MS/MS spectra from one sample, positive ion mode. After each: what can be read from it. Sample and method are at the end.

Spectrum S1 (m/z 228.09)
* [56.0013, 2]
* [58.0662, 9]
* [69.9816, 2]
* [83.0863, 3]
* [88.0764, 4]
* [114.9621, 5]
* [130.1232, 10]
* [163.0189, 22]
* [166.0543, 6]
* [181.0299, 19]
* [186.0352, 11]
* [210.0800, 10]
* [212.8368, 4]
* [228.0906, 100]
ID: Fragments with one fitting formula: 130.1232 C7H16NO+, 88.0764 C4H10NO+, 83.0863 C6H11+. No formula scored well. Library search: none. RT = 31.1 min

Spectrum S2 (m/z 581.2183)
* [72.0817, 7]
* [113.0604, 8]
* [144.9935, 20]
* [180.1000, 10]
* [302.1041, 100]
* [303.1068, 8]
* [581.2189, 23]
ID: Fragments with one fitting formula: 113.0604 C6H9O2+, 72.0817 C4H10N+. No formula scored well. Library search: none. RT = 31.2 min

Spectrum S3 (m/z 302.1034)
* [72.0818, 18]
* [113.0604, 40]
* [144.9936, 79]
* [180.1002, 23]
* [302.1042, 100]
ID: Fragments with one fitting formula: 113.0604 C6H9O2+, 72.0818 C4H10N+. No formula scored well. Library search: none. RT = 31.2 min

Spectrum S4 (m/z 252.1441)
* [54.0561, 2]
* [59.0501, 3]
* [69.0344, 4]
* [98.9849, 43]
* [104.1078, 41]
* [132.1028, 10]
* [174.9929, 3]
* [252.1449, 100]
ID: Fragments with one fitting formula: 132.1028 C6H14NO2+, 104.1078 C5H14NO+, 69.0344 C4H5O+. Possible markers: 104.1078 (choline). No formula scored well. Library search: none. RT = 31.2 min

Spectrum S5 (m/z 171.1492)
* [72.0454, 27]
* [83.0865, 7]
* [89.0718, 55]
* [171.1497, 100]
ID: Fragments with one fitting formula: 89.0718 C3H9N2O+, 83.0865 C6H11+, 72.0454 C3H6NO+. No formula scored well. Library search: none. RT = 31.2 min

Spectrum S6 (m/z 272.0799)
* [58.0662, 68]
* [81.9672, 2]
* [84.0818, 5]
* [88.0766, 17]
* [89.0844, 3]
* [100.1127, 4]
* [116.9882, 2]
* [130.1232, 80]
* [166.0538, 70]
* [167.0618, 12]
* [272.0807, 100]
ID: Fragments with one fitting formula: 130.1232 C7H16NO+, 88.0766 C4H10NO+, 84.0818 C5H10N+. No formula scored well. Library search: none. RT = 31.3 min

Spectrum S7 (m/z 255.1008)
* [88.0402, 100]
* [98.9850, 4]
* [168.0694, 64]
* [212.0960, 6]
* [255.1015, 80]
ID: Fragments with one fitting formula: 88.0402 C3H6NO2+. No formula scored well. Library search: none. RT = 31.4 min

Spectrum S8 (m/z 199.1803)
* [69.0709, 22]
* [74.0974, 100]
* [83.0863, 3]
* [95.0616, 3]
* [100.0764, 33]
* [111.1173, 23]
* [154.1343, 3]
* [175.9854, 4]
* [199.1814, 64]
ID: Fragments with one fitting formula: 111.1173 C8H15+, 100.0764 C5H10NO+, 74.0974 C4H12N+. No formula scored well. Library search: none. RT = 31.4 min

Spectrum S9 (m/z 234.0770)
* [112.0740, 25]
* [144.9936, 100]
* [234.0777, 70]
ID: No formula scored well. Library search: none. RT = 31.4 min

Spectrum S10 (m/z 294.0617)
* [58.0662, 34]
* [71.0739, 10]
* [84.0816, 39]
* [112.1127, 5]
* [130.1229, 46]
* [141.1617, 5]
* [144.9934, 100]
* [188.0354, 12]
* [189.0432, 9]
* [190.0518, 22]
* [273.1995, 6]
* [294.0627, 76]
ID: Fragments with one fitting formula: 84.0816 C5H10N+. Possible markers: 84.0816 (lysine or pipecolate immonium). No formula scored well. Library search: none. RT = 31.4 min

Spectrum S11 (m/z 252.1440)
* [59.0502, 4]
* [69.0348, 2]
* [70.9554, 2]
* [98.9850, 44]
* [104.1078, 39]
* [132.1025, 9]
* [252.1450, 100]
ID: Fragments with one fitting formula: 132.1025 C6H14NO2+, 104.1078 C5H14NO+. Possible markers: 104.1078 (choline). No formula scored well. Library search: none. RT = 31.4 min

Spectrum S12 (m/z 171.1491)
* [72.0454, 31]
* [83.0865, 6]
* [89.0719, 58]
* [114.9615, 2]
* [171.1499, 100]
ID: Fragments with one fitting formula: 89.0719 C3H9N2O+, 83.0865 C6H11+, 72.0454 C3H6NO+. No formula scored well. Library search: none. RT = 31.4 min

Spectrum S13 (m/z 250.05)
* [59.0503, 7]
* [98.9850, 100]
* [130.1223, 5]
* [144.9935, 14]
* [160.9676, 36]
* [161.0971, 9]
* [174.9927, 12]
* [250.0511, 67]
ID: Likely inorganic or metal-containing ion. RT = 31.4 min

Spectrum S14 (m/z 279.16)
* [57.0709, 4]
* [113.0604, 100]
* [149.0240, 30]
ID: Fragments with one fitting formula: 113.0604 C6H9O2+. No formula scored well. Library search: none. RT = 31.4 min

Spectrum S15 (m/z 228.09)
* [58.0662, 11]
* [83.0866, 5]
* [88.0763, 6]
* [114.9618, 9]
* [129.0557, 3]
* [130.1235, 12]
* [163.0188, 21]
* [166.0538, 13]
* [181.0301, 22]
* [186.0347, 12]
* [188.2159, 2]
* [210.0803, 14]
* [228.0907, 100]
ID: Fragments with one fitting formula: 130.1235 C7H16NO+, 88.0763 C4H10NO+, 83.0866 C6H11+. No formula scored well. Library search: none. RT = 31.5 min

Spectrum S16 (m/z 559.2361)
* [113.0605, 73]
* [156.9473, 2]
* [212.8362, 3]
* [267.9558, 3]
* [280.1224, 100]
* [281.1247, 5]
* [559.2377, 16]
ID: The ion at 280.1224 would be the monomer if this is a proton-bound dimer. Fragments with one fitting formula: 113.0605 C6H9O2+. No formula scored well. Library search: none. RT = 31.5 min

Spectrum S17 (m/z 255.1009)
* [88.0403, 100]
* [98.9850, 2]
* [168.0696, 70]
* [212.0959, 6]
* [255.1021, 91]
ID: Fragments with one fitting formula: 88.0403 C3H6NO2+. No formula scored well. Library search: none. RT = 31.5 min

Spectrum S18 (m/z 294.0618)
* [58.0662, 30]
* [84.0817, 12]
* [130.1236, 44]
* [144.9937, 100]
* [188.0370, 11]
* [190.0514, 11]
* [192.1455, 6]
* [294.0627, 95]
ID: Fragments with one fitting formula: 84.0817 C5H10N+. No formula scored well. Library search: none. RT = 31.6 min

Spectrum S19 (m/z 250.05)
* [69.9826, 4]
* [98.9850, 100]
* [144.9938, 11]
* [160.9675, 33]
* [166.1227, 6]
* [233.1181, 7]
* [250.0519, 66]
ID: Likely inorganic or metal-containing ion. RT = 31.6 min

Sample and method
Organism: Sphingomonas_sp
MS platform: Q Exactive
Preparation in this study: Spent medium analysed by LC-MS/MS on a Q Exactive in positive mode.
Strain: URHD0057
Treatment: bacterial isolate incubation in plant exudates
Material: spent medium
Method: Q Exactive, positive mode, LC-MS/MS
Data set: Avena isolates exudates uptake
